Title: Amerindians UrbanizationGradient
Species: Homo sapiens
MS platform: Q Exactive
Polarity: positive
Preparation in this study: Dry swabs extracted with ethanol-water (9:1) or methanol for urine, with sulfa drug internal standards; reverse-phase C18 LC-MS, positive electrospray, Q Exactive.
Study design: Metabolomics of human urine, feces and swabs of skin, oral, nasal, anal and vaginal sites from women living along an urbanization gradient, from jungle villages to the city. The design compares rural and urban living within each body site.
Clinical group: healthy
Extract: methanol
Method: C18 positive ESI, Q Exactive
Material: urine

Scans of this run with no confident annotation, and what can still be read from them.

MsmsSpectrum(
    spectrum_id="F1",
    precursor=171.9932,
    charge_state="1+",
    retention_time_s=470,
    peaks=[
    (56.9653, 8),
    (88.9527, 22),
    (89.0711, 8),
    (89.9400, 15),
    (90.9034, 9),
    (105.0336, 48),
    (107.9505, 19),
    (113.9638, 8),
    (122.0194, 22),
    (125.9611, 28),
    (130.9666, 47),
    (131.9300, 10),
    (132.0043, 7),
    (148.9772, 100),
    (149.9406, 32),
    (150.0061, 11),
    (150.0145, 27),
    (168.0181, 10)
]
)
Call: Likely inorganic or metal-containing ion.

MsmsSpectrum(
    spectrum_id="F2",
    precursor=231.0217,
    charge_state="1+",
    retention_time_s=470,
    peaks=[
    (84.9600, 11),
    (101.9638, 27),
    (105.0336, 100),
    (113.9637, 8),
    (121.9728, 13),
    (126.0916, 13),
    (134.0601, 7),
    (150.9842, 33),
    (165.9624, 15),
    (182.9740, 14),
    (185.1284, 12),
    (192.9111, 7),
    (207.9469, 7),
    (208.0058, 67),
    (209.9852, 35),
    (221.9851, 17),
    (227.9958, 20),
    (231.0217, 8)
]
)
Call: Likely inorganic or metal-containing ion. A better scan would help confirm this.

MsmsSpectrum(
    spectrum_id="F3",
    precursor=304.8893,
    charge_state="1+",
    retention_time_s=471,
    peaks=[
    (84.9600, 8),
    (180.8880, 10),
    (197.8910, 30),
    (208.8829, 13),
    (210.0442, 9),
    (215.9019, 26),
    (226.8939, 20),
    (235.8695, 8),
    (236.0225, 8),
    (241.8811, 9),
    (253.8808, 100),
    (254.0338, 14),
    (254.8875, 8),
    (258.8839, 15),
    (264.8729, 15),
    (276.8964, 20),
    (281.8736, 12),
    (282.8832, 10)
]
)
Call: Likely inorganic or metal-containing ion.

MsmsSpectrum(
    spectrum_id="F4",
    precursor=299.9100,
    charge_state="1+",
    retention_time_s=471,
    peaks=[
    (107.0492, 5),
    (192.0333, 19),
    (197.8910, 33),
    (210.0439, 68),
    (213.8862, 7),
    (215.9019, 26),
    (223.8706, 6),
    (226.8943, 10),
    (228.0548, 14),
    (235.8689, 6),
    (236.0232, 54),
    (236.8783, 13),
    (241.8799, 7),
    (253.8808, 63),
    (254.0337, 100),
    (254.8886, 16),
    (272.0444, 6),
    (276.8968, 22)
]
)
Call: Likely inorganic or metal-containing ion. A better scan would help confirm this.

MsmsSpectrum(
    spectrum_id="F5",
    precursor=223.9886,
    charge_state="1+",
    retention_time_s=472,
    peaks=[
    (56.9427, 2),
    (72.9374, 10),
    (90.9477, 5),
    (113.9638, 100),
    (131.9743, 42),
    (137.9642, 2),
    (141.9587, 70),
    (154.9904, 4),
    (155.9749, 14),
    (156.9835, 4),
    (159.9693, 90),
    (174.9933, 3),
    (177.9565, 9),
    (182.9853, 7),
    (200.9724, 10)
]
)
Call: Likely inorganic or metal-containing ion.

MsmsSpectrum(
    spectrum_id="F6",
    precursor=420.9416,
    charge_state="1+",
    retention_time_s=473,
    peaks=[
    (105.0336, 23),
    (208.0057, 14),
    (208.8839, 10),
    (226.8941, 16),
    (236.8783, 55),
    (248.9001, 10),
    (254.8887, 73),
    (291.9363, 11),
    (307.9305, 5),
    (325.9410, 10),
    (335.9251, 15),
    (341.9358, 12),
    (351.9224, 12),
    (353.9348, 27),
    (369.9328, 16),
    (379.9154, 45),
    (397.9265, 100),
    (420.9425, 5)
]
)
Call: Likely inorganic or metal-containing ion.

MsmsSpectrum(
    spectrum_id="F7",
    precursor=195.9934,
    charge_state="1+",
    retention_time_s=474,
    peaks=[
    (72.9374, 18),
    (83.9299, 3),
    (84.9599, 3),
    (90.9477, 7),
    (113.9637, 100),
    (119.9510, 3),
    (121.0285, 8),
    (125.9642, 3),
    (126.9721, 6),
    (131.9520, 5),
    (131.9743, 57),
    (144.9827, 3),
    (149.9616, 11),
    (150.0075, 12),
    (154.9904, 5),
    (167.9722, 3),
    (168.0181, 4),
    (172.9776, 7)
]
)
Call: Likely inorganic or metal-containing ion.

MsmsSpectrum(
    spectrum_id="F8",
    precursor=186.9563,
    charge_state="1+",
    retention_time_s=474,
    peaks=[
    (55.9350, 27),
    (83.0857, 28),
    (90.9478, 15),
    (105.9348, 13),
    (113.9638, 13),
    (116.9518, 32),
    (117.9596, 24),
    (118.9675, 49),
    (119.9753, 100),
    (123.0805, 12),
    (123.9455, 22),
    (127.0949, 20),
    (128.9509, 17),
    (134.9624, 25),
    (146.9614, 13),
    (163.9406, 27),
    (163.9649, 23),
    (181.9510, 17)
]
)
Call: Likely inorganic or metal-containing ion.
